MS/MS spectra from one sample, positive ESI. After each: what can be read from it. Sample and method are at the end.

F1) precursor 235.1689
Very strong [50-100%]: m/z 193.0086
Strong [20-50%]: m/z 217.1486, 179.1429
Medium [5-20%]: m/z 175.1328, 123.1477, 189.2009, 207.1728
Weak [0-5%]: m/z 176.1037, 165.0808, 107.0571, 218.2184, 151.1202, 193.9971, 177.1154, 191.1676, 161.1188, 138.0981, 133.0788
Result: Best ion formula, uncertain: C15H23O2+. Some main peaks are unassigned, so the spectrum may be mixed. It comes off at 76.4 min.

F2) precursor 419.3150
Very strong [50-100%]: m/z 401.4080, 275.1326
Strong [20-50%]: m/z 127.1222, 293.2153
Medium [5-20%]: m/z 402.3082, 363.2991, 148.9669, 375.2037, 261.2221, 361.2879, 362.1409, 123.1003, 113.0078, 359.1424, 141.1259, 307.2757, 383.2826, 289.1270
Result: Best ion formula, uncertain: C26H43O4+. Some main peaks are unassigned, so the spectrum may be mixed. It comes off at 76.7 min.

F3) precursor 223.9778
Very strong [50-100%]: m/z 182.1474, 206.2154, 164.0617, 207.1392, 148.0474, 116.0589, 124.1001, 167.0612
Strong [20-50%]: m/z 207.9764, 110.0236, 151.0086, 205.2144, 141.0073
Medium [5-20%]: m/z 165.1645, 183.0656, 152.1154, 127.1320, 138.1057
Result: No confident match or formula. It comes off at 77.9 min.

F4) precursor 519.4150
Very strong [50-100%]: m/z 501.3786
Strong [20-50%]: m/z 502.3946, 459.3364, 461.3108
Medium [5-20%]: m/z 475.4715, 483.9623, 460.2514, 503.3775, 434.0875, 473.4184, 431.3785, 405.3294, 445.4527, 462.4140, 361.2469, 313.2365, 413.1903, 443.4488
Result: Best ion formula, uncertain: C31H55N2O4+. It comes off at 79.6 min.

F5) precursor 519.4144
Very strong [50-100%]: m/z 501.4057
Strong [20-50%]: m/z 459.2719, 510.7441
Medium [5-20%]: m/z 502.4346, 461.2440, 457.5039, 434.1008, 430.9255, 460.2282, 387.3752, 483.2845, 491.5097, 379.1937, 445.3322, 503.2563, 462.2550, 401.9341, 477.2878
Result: Best ion formula, uncertain: C31H55N2O4+. It comes off at 84.3 min.

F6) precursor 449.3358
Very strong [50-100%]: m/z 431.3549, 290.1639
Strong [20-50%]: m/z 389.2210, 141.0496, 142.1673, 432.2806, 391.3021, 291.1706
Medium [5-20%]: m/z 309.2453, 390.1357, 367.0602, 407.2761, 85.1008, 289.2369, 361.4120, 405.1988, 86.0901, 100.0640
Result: Small ions: 85.1008 C6H13+. It comes off at 87.7 min.

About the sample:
Organism: Homo sapiens
Instrument: LTQ Orbitrap Velos
Time: 0 hours
Treatment: MERS-CoV delta35 mutant infection
Material: Calu-3 2B4 cells
Method: lipidomics, positive mode
Project: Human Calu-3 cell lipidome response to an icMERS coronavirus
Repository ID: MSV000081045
